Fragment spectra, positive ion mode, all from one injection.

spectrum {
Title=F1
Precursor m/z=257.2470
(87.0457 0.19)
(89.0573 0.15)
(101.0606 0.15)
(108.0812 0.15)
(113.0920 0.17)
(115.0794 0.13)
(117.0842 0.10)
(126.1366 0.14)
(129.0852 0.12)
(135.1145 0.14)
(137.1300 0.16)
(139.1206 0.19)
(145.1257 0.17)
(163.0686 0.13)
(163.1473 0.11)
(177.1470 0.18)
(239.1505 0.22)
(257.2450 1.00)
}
The ion is C16H33O2+. This scan alone may not settle the call. Much of the strong signal is not assigned to this ion. Observed at 7.8 min.

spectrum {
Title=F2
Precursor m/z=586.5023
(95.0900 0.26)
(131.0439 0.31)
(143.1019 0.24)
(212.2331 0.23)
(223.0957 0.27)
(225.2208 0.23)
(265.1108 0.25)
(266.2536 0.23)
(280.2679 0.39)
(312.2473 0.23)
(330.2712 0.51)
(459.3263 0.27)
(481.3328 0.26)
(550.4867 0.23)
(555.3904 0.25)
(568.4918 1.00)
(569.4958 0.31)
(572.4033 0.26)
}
Tentative composition C34H68NO6+. Much of the strong signal is not assigned to this ion. Observed at 8.1 min.

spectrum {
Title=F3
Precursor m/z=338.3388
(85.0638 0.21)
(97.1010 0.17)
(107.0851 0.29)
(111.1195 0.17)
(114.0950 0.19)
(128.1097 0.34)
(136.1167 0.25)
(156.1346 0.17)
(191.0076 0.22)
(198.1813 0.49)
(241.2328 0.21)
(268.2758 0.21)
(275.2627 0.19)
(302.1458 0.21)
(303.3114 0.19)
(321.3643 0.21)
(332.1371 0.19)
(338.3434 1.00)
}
The ion is C22H44NO+. This scan alone may not settle the call. Much of the strong signal is not assigned to this ion. Observed at 8.6 min.

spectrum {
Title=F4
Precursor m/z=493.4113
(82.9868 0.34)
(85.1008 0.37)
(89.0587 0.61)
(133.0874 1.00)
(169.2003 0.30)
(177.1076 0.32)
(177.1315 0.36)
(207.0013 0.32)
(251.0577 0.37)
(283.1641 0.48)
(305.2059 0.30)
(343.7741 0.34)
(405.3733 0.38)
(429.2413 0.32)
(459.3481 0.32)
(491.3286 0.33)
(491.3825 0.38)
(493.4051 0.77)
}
The ion is C27H57O7+. This scan alone may not settle the call. Much of the strong signal is not assigned to this ion. Observed at 8.0 min.

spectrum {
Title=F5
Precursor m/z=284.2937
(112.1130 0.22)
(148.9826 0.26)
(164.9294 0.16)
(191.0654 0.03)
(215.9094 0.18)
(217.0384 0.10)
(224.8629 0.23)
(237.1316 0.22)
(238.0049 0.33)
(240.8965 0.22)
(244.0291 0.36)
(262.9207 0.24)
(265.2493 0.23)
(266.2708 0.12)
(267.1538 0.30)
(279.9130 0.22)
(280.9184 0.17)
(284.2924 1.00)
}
Tentative composition C18H38NO+. This scan alone may not settle the call. Much of the strong signal is not assigned to this ion. Observed at 8.8 min.

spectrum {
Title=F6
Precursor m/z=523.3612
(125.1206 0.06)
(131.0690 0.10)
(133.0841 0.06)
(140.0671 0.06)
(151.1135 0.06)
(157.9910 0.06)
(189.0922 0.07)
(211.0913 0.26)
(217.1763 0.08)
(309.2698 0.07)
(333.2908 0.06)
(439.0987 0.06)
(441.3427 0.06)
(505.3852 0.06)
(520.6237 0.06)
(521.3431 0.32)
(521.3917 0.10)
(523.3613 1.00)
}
The ion is C28H52NaO7+. Another ion of the same compound would help confirm this. Observed at 8.0 min.

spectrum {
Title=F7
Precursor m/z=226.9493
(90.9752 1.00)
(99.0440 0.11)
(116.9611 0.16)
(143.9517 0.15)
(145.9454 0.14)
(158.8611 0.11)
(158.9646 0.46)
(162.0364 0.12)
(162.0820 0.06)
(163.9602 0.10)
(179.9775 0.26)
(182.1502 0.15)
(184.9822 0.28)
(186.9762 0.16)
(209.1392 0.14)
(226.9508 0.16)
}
Likely inorganic or metal-containing ion. This scan alone may not settle the call. Observed at 9.2 min.

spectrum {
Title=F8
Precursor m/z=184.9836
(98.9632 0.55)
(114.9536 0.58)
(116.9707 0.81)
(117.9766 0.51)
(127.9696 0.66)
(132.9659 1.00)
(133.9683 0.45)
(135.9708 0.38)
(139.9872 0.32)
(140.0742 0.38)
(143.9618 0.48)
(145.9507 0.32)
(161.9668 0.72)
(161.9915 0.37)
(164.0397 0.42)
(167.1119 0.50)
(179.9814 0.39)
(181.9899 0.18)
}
Likely inorganic or metal-containing ion. This scan alone may not settle the call. Observed at 9.2 min.

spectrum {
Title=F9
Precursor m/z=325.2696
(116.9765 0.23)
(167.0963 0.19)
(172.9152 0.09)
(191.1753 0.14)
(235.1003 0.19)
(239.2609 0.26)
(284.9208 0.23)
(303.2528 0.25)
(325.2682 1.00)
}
The ion is C18H38NaO3+. Another ion of the same compound would help confirm this. Observed at 7.7 min.

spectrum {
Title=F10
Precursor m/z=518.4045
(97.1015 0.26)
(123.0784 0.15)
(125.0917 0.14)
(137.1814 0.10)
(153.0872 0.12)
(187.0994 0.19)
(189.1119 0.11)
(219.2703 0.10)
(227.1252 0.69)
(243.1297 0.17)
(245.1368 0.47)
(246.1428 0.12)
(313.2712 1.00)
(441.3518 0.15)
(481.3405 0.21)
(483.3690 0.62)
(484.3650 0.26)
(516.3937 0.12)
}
Tentative composition C28H56NO7+. Observed at 8.0 min.
Peak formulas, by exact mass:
  97.1015 = C7H13+
  189.1119 = C9H17O4+
  245.1368 = C12H21O5+
  313.2712 = C19H37O3+
  483.3690 = C28H51O6+ loss of H2O + NH3
  484.3650 = C27H50NO6+ loss of CH6O

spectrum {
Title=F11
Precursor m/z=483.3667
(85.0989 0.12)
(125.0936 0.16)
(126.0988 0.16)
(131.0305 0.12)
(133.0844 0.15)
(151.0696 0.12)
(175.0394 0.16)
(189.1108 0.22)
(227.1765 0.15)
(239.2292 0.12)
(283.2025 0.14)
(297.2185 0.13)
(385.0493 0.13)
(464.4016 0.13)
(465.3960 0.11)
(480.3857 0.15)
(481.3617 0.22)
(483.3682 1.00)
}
Tentative composition C28H51O6+. May be an in-source fragment. Much of the strong signal is not assigned to this ion. Observed at 8.0 min.

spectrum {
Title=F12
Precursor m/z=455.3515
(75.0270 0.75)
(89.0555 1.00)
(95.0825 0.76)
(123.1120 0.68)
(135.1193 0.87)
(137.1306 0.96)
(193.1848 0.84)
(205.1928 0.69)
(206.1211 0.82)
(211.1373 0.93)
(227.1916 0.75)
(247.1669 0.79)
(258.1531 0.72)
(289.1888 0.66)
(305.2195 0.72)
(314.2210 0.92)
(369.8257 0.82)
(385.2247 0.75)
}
Tentative composition C30H47O3+. Much of the strong signal is not assigned to this ion. Observed at 8.2 min.

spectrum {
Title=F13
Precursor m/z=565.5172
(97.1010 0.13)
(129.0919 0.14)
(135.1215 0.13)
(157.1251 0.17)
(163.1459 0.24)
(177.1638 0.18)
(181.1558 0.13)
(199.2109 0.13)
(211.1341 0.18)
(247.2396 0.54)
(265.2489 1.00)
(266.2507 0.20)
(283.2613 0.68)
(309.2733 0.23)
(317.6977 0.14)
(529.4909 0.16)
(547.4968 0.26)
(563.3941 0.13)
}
The ion is C36H69O4+. Much of the strong signal is not assigned to this ion. Observed at 8.0 min.

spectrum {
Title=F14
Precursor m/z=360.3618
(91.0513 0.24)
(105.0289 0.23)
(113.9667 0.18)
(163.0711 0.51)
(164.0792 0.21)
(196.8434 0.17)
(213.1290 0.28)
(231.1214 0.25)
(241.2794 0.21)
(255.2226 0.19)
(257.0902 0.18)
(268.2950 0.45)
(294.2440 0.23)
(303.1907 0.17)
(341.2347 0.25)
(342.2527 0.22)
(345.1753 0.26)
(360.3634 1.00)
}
Tentative composition C25H46N+. Much of the strong signal is not assigned to this ion. Observed at 7.2 min.

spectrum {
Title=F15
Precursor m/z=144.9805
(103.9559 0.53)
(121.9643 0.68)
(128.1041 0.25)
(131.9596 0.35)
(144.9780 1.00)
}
Likely inorganic or metal-containing ion. This scan alone may not settle the call. Observed at 9.3 min.

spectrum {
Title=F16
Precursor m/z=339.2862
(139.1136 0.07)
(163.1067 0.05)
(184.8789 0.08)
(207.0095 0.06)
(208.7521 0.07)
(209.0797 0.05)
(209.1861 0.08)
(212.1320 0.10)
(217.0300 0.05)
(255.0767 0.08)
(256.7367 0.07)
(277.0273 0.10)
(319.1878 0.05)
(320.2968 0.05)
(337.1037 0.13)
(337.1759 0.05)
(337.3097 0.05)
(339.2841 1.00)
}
The ion is C19H40NaO3+. Another ion of the same compound would help confirm this. Observed at 8.0 min.

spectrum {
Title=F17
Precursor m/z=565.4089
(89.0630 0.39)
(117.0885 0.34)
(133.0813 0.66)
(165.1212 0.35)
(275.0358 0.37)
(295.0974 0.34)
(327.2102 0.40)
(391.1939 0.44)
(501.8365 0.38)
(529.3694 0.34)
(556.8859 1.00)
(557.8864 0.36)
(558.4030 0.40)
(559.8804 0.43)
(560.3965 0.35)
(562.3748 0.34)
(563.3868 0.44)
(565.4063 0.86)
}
Tentative composition C40H53O2+. The call may need more than this one scan. Much of the strong signal is not assigned to this ion. Observed at 7.3 min.

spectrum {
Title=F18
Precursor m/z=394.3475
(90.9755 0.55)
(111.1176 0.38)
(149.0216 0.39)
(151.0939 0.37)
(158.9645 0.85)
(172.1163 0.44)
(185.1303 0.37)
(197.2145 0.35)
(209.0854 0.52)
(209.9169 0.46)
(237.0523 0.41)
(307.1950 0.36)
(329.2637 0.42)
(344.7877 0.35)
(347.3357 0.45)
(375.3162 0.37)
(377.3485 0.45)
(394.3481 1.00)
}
The ion is C28H44N+. This scan alone may not settle the call. Much of the strong signal is not assigned to this ion. Observed at 9.2 min.

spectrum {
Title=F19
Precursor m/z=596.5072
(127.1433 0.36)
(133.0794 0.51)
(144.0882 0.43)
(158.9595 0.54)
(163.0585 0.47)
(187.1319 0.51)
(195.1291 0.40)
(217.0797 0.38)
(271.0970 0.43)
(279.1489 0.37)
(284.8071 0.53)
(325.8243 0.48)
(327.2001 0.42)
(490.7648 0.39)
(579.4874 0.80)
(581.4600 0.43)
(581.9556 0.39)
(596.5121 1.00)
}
The ion is C32H70NO8+. This scan alone may not settle the call. Much of the strong signal is not assigned to this ion. Observed at 8.9 min.

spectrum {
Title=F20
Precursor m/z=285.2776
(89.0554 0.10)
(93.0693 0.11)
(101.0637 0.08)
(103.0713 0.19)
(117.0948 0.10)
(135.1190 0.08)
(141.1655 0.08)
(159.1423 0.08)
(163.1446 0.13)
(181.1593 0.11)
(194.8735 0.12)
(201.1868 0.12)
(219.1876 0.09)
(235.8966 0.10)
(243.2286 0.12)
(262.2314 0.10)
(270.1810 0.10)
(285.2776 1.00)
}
Tentative composition C18H37O2+. This scan alone may not settle the call. Observed at 8.5 min.

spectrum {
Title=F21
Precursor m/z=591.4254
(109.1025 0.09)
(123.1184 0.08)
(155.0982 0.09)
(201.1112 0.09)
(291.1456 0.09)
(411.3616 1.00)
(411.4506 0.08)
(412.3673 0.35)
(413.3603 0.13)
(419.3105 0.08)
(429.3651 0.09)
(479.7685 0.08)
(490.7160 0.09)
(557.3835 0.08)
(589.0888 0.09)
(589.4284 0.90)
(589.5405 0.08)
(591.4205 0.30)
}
Tentative composition C35H59O7+. Observed at 7.5 min.
Peak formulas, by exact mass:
  109.1025 = C8H13+
  201.1112 = C10H17O4+
  291.1456 = C13H23O7+
  411.3616 = C29H47O+
  413.3603 = C25H49O4+
  557.3835 = C34H53O6+ loss of CH6O
  591.4205 = C35H59O7+ (precursor)
Chance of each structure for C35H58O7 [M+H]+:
  CCC(CCC(C)C1CCC2C3C(=O)C=C4CC(OC5OC(CO)C(O)C(O)C5O)CCC4(C)C3CCC12C)C(C)C 0.14
  not listed 0.86

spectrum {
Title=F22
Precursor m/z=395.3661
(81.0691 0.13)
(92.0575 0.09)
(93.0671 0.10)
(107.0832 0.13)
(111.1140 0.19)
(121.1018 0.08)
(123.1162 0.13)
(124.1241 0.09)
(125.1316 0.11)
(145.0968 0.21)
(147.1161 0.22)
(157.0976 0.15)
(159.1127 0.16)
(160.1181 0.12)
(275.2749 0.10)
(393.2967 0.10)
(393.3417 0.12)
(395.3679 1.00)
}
Tentative composition C29H47+. Observed at 8.7 min.

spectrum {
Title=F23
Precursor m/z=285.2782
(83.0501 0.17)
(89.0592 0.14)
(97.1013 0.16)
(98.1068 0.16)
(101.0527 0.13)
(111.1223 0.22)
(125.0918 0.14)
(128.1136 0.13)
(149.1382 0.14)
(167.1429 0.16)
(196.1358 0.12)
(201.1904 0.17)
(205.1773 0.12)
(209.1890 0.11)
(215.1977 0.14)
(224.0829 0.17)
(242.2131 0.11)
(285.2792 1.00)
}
The ion is C18H37O2+. This scan alone may not settle the call. Much of the strong signal is not assigned to this ion. Observed at 8.5 min.

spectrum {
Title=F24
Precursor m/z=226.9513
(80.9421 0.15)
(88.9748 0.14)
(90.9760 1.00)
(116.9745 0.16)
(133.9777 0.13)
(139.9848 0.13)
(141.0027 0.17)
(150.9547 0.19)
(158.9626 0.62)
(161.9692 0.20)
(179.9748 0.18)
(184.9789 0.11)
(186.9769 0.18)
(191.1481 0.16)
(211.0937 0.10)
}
Likely inorganic or metal-containing ion. This scan alone may not settle the call. Observed at 9.3 min.

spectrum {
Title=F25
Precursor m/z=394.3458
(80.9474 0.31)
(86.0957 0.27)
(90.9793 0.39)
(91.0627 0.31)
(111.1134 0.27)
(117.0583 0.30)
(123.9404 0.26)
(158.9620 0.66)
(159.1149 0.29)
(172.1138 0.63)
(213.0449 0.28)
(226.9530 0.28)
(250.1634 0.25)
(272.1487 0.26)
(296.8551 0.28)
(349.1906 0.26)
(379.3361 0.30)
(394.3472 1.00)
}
The ion is C28H44N+. This scan alone may not settle the call. Much of the strong signal is not assigned to this ion. Observed at 9.3 min.

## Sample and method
Source: Homo sapiens
Instrument: maXis
Sample metadata: clinical group: healthy; method: C18 positive ESI, maXis Q-TOF; time: week 9; material: skin swab, Foot; treatment: personal products resumed
Study: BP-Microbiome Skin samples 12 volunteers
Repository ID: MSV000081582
